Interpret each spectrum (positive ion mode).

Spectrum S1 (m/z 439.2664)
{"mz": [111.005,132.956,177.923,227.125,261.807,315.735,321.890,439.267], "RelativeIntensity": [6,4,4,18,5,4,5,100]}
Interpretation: Tentative composition C22H40NaO7+. Retention 9.4 min.
Possible structures for C22H40O7 [M+Na]+ (probability): Agaric Acid, CCCCCCCCCCCCCCCCC(C(=O)O)C(O)(CC(=O)O)C(=O)O: 0.30 | none of these: 0.70

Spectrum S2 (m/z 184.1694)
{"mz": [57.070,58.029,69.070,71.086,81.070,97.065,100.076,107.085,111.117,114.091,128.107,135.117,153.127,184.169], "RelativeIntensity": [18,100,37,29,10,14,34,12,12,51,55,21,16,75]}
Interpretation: Losses from the precursor: CH5N to 153.127, C4H8 to 128.107. Probably FA 10:1 amide of methylamine, C11H21NO, as [M+H]+. Retention 9.8 min.

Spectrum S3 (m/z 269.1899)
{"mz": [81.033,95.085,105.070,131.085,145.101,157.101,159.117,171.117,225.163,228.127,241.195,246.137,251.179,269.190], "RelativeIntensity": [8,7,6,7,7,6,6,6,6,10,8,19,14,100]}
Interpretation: Losses from the precursor: H2O to 251.179, CO to 241.195. Composition C19H25O+; not identified further. Retention 9.8 min.

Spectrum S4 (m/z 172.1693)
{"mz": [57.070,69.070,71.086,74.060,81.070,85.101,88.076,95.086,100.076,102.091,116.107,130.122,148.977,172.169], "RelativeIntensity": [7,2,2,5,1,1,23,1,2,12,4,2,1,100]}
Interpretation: Losses from the precursor: C4H8 to 116.107. Likely Decanamide, CCCCCCCCCC(N)=O (C10H21NO, [M+H]+). Retention 9.8 min.
Possible structures for C10H21NO [M+H]+ (probability): Decanamide, CCCCCCCCCC(N)=O: 0.74 | none of these: 0.26

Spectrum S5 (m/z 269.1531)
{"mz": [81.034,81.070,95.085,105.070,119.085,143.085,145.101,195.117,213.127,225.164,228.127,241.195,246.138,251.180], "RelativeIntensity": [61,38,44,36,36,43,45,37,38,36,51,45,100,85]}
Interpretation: Losses from the precursor: CO2 to 225.164. Tentative composition C18H21O2+. Possibly formed in the source. Retention 9.8 min.

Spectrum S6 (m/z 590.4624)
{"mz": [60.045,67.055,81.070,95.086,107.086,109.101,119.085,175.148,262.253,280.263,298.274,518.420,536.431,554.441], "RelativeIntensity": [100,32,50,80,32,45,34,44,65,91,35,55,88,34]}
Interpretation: Losses from the precursor: 2 H2O to 554.441, 3 H2O to 536.431. Tentative composition C32H64NO8+. Retention 10.0 min.

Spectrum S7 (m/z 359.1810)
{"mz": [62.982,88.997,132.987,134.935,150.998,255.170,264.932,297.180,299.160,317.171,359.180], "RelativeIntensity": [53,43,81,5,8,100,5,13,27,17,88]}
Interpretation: Losses from the precursor: C2H2O to 317.171, C2H4O2 to 299.160. Formula: undetermined. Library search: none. Retention 10.4 min.

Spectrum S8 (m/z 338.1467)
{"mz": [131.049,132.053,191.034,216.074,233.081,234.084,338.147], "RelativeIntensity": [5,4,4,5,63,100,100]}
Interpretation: Composition C21H21O4+; not identified further. What was isolated is the M+1 isotope of that ion. Retention 10.4 min.

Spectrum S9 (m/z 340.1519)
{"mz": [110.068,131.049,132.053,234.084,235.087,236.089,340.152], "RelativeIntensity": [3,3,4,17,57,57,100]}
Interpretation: Tentative composition C18H23NNaO4+. Retention 10.5 min.

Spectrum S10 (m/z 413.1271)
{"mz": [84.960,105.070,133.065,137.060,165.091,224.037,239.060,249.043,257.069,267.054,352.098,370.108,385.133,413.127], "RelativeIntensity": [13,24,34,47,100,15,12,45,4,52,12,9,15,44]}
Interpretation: Losses from the precursor: CO to 385.133. Small ions: 165.091 C10H13O2+, 105.070 C8H9+. Formula: undetermined. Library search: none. Retention 11.0 min.

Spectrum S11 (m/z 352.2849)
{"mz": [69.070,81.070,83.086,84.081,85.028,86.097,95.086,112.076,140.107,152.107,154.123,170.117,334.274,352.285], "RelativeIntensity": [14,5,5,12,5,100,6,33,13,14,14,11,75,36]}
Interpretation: Losses from the precursor: H2O to 334.274. A weak lead: FA 16:2;O2 amide of piperidine, C21H37NO3, [M+H]+. Retention 11.2 min.

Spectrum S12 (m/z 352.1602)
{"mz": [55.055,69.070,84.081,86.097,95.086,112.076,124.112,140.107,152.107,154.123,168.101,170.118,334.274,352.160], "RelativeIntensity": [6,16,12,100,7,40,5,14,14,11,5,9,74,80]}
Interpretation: Tentative composition C14H26NO9+. Retention 11.3 min.

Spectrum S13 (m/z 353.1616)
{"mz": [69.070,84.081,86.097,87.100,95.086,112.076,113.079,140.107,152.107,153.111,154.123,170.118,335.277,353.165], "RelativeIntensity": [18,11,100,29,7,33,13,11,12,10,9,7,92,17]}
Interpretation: Small ions: 152.107 C9H14NO+, 112.076 C6H10NO+, 86.097 C5H12N+, 84.081 C5H10N+, 69.070 C5H9+. Commonly read as 86.097 (leucine or isoleucine immonium), though other structures fit. Formula: undetermined. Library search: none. Retention 11.3 min.

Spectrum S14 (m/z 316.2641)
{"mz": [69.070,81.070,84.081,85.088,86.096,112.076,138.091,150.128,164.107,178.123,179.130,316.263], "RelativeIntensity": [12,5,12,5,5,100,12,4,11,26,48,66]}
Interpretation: Small ions: 164.107 C10H14NO+, 138.091 C8H12NO+, 112.076 C6H10NO+, 84.081 C5H10N+, 69.070 C5H9+. Candidate ion formulas, none certain: C21H34NO+ (91% of fragment height). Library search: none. Retention 12.2 min.

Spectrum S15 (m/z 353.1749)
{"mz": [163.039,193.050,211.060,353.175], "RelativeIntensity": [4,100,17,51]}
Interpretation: Likely formula C22H24O4 ([M+H]+, ion C22H25O4+). Retention 12.5 min.

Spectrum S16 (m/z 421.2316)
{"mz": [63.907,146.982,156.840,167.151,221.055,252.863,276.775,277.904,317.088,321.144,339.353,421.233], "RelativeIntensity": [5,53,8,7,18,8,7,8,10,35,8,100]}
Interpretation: Tentatively Tri(butoxyethyl)phosphate, CCCCOCCOP(=O)(OCCOCCCC)OCCOCCCC (C18H39O7P, [M+Na]+). Retention 12.6 min.
Possible structures for C18H39O7P [M+Na]+ (probability): Tri(butoxyethyl)phosphate, CCCCOCCOP(=O)(OCCOCCCC)OCCOCCCC: 0.62 | none of these: 0.38

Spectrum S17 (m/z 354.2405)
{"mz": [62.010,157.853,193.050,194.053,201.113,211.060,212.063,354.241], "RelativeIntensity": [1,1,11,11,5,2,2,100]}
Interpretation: Tentative composition C21H33NNaO2+. Another ion of the same compound would help confirm this. Retention 12.8 min.

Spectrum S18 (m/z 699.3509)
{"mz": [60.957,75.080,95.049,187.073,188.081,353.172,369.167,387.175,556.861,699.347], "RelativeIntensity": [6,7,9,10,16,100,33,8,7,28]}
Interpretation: Small ions: 95.049 C6H7O+, 75.080 C4H11O+. Formula: undetermined. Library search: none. Retention 13.0 min.

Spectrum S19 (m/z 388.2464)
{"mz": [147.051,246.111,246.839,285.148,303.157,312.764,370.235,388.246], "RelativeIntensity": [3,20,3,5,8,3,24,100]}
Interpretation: Losses from the precursor: H2O to 370.235. Tentative composition C21H35NNaO4+. Retention 13.0 min.
Possible structures for C21H35NO4 [M+Na]+ (probability): CCCCCCCC(O)C=CC1CCC(=O)N1CC=CCCCC(=O)O: 0.12 | none of these: 0.88

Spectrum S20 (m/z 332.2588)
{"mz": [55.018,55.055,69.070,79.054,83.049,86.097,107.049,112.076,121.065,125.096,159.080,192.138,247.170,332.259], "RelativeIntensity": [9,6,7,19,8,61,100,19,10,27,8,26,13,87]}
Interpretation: A weak lead: FA 16:4;O amide of piperidine, C21H33NO2, [M+H]+. Retention 13.1 min.

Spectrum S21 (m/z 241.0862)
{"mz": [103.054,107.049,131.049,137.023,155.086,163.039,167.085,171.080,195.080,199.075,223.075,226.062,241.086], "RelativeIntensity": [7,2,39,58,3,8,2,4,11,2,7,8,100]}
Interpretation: Losses from the precursor: H2O to 223.075, CH2O2 to 195.080, C6H6 to 163.039. [M+H]+ of C15H12O3; probably 7-Hydroxyflavanone, O=C1CC(c2ccccc2)Oc2cc(O)ccc21 or a near isomer. Retention 13.3 min.
Possible structures for C15H12O3 [M+H]+ (probability): 7-Hydroxyflavanone, O=C1CC(c2ccccc2)Oc2cc(O)ccc21: 0.14 | 6-Hydroxyflavanone, O=C1CC(c2ccccc2)Oc2ccc(O)cc21: 0.12 | 2',4'-Dihydroxychalcone, O=C(C=Cc1ccccc1)c1ccc(O)cc1O: 0.08 | none of these: 0.66

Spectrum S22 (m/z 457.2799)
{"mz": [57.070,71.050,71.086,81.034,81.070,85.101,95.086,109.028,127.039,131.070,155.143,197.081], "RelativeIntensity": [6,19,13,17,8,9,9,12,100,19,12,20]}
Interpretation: [M+H-H2O]+ of C24H42O9; a weak lead is CC(C)CCCCCCC(=O)OC1C(OC(=O)C(C)C)C(O)OC(CO)C1OC(=O)C(C)C or something close to it. Class: Saccharolipids. Retention 13.9 min.
Possible structures for C24H42O9 [M+H-H2O]+ (probability): CCCCCCCCCC(=O)OC1C(OC(=O)C(C)C)C(O)OC(CO)C1OC(=O)C(C)C: 0.08 | CC(C)CCCCCCC(=O)OC1C(OC(=O)C(C)C)C(O)OC(CO)C1OC(=O)C(C)C: 0.03 | none of these: 0.89

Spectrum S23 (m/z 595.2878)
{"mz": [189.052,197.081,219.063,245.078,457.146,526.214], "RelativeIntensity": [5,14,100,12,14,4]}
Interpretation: Tentative composition C32H44NaO9+. Retention 14.1 min.

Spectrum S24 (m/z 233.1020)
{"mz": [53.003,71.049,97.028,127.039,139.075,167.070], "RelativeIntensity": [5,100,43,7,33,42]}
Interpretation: Losses from the precursor: C6H10O5 to 71.049. Tentative composition C10H17O6+. This spectrum alone may not be enough to confirm it. Retention 14.5 min.

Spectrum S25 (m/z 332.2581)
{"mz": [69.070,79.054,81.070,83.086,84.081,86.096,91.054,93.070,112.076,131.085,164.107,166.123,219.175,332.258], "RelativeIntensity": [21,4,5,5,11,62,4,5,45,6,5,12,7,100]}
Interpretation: A weak lead: FA 16:4;O amide of piperidine, C21H33NO2, [M+H]+. Retention 14.6 min.

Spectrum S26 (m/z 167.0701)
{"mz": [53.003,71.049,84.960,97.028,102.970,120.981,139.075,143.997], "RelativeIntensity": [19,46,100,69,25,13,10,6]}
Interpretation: Losses from the precursor: CO to 139.075. Likely formula C9H10O3 ([M+H]+, ion C9H11O3+). Retention 14.6 min.

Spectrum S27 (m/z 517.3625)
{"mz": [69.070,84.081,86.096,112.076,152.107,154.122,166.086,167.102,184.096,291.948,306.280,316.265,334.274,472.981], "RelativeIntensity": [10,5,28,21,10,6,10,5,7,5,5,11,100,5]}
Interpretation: Small ions: 154.122 C9H16NO+, 152.107 C9H14NO+, 112.076 C6H10NO+, 86.096 C5H12N+, 69.070 C5H9+. Commonly read as 86.096 (leucine or isoleucine immonium), though other structures fit. Candidate ion formulas, none certain: C30H49N2O5+ (79% of fragment height). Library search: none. Retention 14.6 min.

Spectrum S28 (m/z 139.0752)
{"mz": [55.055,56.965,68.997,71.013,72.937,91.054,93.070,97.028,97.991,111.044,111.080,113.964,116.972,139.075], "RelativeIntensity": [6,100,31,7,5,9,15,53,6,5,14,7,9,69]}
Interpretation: Losses from the precursor: CO to 111.080, C3H6 to 97.028, CH2O2 to 93.070. Composition C8H11O2+; not identified further. Retention 14.6 min.
Possible structures for C8H10O2 [M+H]+ (probability): CCCC(=O)c1ccco1: 0.10 | none of these: 0.90

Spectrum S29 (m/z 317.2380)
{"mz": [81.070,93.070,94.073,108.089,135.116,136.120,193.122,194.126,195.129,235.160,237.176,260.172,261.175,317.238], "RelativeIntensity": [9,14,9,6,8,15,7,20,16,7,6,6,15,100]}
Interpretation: Losses from the precursor: C4H8 to 261.175. Small ions: 93.070 C7H9+, 81.070 C6H9+. Formula: undetermined. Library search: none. Retention 14.7 min.

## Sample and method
Mass spectrometer: Q Exactive
Preparation in this study: Natural product library plates analysed by LC-MS/MS, Q Exactive, positive ionisation mode.
Sample: method: Q Exactive, positive mode; material: natural product library plate
Dataset: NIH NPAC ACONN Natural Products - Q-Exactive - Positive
